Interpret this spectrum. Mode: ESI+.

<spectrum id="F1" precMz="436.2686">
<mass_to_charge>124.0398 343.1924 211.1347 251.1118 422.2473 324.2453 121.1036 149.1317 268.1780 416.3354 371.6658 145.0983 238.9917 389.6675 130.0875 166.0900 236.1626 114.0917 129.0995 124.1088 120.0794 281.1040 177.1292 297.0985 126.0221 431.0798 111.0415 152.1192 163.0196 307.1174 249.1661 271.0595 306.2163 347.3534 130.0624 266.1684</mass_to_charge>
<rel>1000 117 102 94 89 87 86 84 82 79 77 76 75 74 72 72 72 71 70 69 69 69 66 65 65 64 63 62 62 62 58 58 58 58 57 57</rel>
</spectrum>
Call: Tentative composition C24H38NO6+. RT 4.3 min.
Annotated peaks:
  m/z 114.0917 C6H12NO+
  m/z 124.0398 C6H6NO2+
  m/z 149.1317 C11H17+
  m/z 211.1347 C15H17N+•
  m/z 307.1174 C16H19O6+

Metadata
Species: Mus musculus
MS platform: impact
Material: caecum tissue
Method: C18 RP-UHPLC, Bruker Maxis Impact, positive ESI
Health: healthy
Extract: methanol-water (1:1)
Dataset: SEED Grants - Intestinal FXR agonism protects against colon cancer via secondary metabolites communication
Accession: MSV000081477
